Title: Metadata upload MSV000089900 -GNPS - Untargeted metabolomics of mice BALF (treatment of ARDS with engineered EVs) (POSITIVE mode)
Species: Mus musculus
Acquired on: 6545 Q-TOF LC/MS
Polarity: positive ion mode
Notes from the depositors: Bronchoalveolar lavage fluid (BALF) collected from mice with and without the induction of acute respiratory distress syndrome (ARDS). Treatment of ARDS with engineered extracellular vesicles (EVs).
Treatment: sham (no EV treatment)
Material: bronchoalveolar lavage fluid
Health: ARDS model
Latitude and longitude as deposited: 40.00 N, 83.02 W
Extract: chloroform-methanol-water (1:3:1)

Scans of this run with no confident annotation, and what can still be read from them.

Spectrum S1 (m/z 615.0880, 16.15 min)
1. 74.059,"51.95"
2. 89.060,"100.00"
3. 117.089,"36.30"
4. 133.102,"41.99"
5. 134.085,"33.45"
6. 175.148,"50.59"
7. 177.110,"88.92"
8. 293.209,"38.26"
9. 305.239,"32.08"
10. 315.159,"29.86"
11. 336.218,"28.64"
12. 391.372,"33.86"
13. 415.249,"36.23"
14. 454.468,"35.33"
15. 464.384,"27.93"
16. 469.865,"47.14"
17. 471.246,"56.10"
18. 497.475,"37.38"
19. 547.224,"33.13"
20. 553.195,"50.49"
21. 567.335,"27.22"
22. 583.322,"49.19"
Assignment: No annotation.

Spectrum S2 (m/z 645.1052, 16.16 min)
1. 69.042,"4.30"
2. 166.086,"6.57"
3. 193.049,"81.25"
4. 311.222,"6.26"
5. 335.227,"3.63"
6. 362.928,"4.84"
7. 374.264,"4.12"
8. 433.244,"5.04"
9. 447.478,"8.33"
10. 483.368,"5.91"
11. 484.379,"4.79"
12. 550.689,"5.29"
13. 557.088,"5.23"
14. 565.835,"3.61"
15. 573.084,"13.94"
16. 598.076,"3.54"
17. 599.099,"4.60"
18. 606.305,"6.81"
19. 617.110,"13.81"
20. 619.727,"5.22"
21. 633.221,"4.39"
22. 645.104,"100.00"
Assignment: Mass differences fit CO to 617.110.

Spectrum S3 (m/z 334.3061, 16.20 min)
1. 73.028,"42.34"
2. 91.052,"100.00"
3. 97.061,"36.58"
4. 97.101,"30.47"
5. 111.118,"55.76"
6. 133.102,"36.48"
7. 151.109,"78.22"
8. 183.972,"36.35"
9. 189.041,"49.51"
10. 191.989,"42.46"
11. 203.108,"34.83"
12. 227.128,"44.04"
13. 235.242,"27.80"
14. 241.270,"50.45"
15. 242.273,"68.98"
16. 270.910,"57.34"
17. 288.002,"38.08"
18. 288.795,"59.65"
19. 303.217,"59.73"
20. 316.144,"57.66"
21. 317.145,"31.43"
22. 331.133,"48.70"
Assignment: No confident match or formula.
